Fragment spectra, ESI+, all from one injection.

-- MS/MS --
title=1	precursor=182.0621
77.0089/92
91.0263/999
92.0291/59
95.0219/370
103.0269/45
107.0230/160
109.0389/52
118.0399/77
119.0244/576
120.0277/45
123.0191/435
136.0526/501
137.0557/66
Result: No confident formula. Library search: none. Retention time: 0.4 min.

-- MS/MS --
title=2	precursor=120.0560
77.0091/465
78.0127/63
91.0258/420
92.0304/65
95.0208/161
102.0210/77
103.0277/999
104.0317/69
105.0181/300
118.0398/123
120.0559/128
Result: By mass alone: 118.0398 C6H4N3+. No confident formula. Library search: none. Retention time: 0.5 min.

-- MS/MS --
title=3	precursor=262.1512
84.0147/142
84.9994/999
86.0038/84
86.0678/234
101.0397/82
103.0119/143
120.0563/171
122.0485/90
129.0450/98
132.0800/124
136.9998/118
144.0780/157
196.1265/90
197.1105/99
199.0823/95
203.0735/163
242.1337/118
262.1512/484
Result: No confident formula. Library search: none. Retention time: 0.6 min.

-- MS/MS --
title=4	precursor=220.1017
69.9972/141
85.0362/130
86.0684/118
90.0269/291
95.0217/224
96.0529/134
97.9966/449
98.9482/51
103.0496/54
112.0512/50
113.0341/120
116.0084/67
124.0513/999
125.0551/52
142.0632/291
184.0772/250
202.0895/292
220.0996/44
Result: Precursor loses H2O to 202.0895. By mass alone: 113.0341 C4H5N2O2+, 103.0496 C3H7N2O2+. No confident formula. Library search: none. Retention time: 0.6 min.

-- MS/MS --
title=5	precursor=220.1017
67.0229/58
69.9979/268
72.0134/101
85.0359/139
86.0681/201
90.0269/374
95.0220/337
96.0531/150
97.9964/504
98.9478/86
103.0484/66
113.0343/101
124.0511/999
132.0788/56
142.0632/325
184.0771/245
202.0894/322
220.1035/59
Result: No confident formula. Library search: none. Retention time: 0.6 min.

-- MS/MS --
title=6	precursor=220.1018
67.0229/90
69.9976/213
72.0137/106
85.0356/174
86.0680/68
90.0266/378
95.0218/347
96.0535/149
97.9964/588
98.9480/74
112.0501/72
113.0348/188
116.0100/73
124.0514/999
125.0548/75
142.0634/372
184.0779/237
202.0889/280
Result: By mass alone: 112.0501 C4H6N3O+. No confident formula. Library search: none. Retention time: 0.7 min.

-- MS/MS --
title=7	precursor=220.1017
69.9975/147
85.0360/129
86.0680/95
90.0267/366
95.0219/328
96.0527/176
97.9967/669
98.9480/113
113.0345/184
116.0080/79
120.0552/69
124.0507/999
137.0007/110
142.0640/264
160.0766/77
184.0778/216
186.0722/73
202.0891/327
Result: No confident formula. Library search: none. Retention time: 0.7 min.

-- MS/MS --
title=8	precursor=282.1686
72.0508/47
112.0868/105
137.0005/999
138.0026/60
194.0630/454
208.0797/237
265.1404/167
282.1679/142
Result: Precursor loses NH3 to 265.1404. By mass alone: 112.0868 C5H10N3+. No confident formula. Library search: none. Retention time: 1.4 min.

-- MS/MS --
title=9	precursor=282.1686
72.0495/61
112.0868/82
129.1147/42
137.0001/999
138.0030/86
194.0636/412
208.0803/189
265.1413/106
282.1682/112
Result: Precursor loses NH3 to 265.1413. By mass alone: 112.0868 C5H10N3+. No confident formula. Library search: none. Retention time: 1.5 min.

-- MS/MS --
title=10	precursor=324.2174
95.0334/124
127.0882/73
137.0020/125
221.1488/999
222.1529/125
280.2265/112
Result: Tentative composition C18H30NO4+. This scan alone may not settle the call. Much of the strong signal is not assigned to this ion. Retention time: 2.3 min.

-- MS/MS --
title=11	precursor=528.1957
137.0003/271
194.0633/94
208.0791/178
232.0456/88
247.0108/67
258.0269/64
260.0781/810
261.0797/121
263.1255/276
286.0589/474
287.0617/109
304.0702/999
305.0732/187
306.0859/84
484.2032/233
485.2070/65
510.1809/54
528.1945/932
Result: Precursor loses CO2 to 484.2032. No confident formula. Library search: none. Retention time: 2.4 min.

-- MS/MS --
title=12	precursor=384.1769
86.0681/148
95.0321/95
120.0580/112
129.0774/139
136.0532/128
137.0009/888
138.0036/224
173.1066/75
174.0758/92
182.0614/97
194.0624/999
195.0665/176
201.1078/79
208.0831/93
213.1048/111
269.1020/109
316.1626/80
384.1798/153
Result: By mass alone: 173.1066 C11H13N2+. No confident formula. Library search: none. Retention time: 2.4 min.

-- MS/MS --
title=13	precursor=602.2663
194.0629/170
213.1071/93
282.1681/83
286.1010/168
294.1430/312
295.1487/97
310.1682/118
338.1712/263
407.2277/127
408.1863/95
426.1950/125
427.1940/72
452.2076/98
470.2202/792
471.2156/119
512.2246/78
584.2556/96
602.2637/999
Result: Precursor loses H2O to 584.2556. No confident formula. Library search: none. Retention time: 2.4 min.

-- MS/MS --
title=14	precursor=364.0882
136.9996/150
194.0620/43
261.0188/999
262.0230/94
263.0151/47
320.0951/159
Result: Formula candidates: C17H16ClFN3O3+ 0.31. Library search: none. Retention time: 2.5 min.

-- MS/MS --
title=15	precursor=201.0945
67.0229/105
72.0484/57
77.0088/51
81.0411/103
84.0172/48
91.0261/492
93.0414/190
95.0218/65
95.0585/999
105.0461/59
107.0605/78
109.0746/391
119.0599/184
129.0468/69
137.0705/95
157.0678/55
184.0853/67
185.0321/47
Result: No confident formula. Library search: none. Retention time: 3.3 min.

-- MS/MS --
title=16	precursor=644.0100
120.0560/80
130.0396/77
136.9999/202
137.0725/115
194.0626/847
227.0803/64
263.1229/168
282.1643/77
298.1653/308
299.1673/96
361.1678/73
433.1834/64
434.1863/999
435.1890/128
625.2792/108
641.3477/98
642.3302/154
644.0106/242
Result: By mass alone: 130.0396 C7H4N3+. No confident formula. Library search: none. Retention time: 3.4 min.

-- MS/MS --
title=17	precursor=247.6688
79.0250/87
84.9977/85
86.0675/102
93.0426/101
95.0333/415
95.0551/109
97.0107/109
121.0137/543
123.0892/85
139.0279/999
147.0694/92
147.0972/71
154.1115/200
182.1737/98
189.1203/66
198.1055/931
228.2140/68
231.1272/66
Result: No confident formula. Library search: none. Retention time: 3.8 min.

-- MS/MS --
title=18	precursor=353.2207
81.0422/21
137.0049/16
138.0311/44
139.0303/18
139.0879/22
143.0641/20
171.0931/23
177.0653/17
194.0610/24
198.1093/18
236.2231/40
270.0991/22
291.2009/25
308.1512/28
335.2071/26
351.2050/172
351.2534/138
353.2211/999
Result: Tentative composition C20H30N2NaO2+. This scan alone may not settle the call. Retention time: 4.0 min.

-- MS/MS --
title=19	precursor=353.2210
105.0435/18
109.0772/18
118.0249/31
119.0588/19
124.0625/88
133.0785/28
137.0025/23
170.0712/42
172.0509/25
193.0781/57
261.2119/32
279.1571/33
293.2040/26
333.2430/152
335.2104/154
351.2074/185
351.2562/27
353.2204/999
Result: Tentative composition C20H30N2NaO2+. This scan alone may not settle the call. Retention time: 4.1 min.

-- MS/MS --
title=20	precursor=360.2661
81.0407/87
93.0425/87
95.0564/141
102.0278/362
103.0126/234
111.0542/96
121.0762/85 <C7H9N2+>
131.0619/90
135.0456/140
135.0939/94
146.0370/106 <C9H6O2+•>
149.0745/85
162.0916/999 <C10H12NO+ (loss of C11H22N2O)>
167.0831/101
300.2243/89
318.2303/451 <C19H30N2O2+•>
358.2610/154
360.2649/545
Result: Tentative composition C21H34N3O2+. Estimated probability 0.58. Retention time: 4.2 min.
Possible structures for C21H33N3O2 [M+H]+ (probability): eptastigmine, CCCCCCCNC(=O)Oc1ccc2c(c1)C1(C)CCN(C)C1N2C: 0.44 | not listed: 0.56

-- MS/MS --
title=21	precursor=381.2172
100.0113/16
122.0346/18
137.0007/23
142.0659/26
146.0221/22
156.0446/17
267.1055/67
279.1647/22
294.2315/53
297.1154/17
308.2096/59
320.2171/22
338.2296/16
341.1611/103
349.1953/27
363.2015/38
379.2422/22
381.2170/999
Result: By mass alone: 142.0659 C10H8N+, 122.0346 C5H4N3O+. No confident formula. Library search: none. Retention time: 4.2 min.

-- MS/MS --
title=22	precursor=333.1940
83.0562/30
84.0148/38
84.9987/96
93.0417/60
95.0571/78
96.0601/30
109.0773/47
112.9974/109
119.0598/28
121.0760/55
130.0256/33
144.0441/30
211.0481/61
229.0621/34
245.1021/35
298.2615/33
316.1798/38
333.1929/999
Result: By mass alone: 121.0760 C7H9N2+, 119.0598 C7H7N2+. No confident formula. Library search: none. Retention time: 4.4 min.

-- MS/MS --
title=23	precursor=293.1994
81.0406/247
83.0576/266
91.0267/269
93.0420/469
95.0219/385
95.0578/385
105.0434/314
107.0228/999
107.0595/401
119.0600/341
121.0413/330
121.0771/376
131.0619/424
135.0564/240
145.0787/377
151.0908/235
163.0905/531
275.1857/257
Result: By mass alone: 119.0600 C7H7N2+. No confident formula. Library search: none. Retention time: 4.4 min.

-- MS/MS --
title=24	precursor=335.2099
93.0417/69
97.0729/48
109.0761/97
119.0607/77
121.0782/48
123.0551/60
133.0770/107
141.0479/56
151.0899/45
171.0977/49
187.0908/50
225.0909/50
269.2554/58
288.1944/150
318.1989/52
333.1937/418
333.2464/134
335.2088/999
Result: By mass alone: 119.0607 C7H7N2+, 109.0761 C6H9N2+. No confident formula. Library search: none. Retention time: 4.5 min.

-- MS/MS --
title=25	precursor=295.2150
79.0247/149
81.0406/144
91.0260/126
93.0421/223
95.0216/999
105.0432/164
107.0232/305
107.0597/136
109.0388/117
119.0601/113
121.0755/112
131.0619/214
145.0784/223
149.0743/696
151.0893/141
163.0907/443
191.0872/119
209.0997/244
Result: By mass alone: 121.0755 C7H9N2+, 119.0601 C7H7N2+, 107.0597 C6H7N2+. No confident formula. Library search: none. Retention time: 4.5 min.

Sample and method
Source: Ramaria flavobrunnescens var. aromatica
Acquired on: impact HD
Study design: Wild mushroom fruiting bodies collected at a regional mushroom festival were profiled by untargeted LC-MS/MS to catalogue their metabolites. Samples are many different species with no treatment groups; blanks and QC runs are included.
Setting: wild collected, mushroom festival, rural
Extract: methanol
Material: mushroom fruiting body tissue
Project: Mount Pisgah Mushrooms 2019 Samples
